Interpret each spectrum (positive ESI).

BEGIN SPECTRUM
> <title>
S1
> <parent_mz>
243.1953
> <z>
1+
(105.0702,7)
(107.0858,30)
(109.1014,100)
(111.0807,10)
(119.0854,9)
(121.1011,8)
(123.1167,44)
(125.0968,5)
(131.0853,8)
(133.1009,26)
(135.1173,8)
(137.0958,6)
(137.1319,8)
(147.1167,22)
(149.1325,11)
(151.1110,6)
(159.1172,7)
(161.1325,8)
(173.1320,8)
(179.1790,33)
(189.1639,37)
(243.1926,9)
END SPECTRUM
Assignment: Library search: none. No confident formula. Small ions: 137.1319 C10H17+, 123.1167 C9H15+, 111.0807 C7H11O+, 109.1014 C8H13+. Observed at 280 s.

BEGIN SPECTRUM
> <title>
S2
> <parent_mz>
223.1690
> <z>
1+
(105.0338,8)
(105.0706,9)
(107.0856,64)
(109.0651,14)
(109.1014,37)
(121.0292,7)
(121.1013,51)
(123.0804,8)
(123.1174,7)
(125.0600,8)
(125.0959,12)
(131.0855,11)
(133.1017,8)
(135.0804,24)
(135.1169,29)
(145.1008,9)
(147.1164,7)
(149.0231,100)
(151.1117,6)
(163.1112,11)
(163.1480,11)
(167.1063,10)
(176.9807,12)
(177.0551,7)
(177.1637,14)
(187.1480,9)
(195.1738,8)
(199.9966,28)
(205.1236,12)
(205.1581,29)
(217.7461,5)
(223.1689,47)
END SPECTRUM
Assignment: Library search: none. No confident formula. Small ions: 163.1480 C12H19+, 151.1117 C10H15O+, 147.1164 C11H15+, 135.1169 C10H15+, 135.0804 C9H11O+, 133.1017 C10H13+, 125.0959 C8H13O+, 125.0600 C7H9O2+, 123.1174 C9H15+, 123.0804 C8H11O+, 109.1014 C8H13+, 109.0651 C7H9O+, 107.0856 C8H11+. Observed at 280 s.

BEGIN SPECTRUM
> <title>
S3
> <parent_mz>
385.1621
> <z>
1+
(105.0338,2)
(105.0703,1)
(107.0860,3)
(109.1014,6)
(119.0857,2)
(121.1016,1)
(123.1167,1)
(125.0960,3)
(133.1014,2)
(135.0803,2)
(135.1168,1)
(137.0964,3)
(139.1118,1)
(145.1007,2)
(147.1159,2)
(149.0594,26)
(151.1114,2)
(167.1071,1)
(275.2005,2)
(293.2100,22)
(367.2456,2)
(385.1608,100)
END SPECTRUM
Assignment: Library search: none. No confident formula. Small ions: 167.1071 C10H15O2+, 151.1114 C10H15O+, 145.1007 C11H13+, 139.1118 C9H15O+, 137.0964 C9H13O+, 135.1168 C10H15+, 135.0803 C9H11O+, 133.1014 C10H13+, 125.0960 C8H13O+, 123.1167 C9H15+, 119.0857 C9H11+, 109.1014 C8H13+, 107.0860 C8H11+, 105.0703 C8H9+. Observed at 280 s.

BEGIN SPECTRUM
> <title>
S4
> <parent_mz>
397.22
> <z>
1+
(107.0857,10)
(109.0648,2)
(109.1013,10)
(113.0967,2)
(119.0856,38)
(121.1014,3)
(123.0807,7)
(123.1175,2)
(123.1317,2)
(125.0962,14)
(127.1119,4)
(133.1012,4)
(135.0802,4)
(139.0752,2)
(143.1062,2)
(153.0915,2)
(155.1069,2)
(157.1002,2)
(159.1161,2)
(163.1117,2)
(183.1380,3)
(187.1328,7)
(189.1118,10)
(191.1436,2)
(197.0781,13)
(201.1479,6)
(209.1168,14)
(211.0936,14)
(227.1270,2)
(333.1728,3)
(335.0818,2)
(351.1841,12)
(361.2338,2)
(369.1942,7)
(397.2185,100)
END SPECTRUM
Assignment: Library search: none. No confident formula. Small ions: 155.1069 C9H15O2+, 135.0802 C9H11O+, 133.1012 C10H13+, 127.1119 C8H15O+, 125.0962 C8H13O+, 123.0807 C8H11O+, 119.0856 C9H11+, 109.1013 C8H13+, 109.0648 C7H9O+, 107.0857 C8H11+. Observed at 282 s.

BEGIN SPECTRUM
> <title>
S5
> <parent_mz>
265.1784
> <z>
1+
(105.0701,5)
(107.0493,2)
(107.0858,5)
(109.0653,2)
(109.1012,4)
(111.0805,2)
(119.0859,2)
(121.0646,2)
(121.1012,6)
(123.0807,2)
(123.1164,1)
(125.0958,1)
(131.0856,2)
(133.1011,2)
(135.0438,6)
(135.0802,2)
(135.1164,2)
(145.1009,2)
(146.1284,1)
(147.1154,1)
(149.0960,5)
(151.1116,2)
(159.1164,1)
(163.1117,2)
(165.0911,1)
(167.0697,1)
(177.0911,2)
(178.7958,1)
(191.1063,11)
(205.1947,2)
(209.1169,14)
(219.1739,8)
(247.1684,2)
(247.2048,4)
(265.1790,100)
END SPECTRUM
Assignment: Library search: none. No confident formula. Small ions: 165.0911 C10H13O2+, 163.1117 C11H15O+, 159.1164 C12H15+, 151.1116 C10H15O+, 149.0960 C10H13O+, 146.1284 C6H16N3O+, 145.1009 C11H13+, 135.1164 C10H15+, 135.0802 C9H11O+, 133.1011 C10H13+, 131.0856 C10H11+, 125.0958 C8H13O+, 123.1164 C9H15+, 123.0807 C8H11O+, 121.0646 C8H9O+, 119.0859 C9H11+, 111.0805 C7H11O+, 109.1012 C8H13+, 109.0653 C7H9O+, 107.0858 C8H11+, 107.0493 C7H7O+, 105.0701 C8H9+. Observed at 283 s.

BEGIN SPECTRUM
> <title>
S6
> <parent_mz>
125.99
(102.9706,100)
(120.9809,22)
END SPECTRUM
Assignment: Reads as inorganic or metal-containing ion. Observed at 285 s.

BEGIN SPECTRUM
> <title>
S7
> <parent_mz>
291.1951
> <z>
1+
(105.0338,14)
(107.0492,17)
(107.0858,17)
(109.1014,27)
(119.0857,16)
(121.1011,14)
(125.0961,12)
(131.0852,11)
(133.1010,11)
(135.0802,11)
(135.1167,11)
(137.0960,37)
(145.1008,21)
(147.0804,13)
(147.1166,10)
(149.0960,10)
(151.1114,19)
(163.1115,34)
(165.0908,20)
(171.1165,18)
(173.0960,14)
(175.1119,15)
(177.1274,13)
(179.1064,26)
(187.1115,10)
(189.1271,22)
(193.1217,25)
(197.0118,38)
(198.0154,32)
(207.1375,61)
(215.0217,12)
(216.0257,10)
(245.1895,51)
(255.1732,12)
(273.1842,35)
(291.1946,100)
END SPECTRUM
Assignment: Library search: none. No confident formula. Small ions: 171.1165 C13H15+, 163.1115 C11H15O+, 151.1114 C10H15O+, 149.0960 C10H13O+, 147.1166 C11H15+, 145.1008 C11H13+, 137.0960 C9H13O+, 135.1167 C10H15+, 135.0802 C9H11O+, 133.1010 C10H13+, 131.0852 C10H11+, 125.0961 C8H13O+, 119.0857 C9H11+, 109.1014 C8H13+, 107.0858 C8H11+, 107.0492 C7H7O+. Observed at 286 s.

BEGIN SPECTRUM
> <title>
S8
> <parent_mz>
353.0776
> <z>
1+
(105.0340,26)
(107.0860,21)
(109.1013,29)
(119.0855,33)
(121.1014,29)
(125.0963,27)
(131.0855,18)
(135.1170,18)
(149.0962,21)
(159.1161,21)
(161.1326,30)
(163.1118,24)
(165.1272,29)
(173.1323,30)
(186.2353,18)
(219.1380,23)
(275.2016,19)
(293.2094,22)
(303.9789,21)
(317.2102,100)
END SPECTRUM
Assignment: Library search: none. No confident formula. Small ions: 173.1323 C13H17+, 163.1118 C11H15O+, 161.1326 C12H17+, 159.1161 C12H15+, 149.0962 C10H13O+, 135.1170 C10H15+, 131.0855 C10H11+, 125.0963 C8H13O+, 119.0855 C9H11+, 109.1013 C8H13+, 107.0860 C8H11+. Observed at 287 s.

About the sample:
The study covers: Homo sapiens, Felis catus
Mass spectrometer: qExactive
Method: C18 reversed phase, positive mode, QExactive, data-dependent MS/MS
Extract: 70% methanol swab extract
Dataset: Fermentation Festival Samples GNPS
Tags: Fermentation
MassIVE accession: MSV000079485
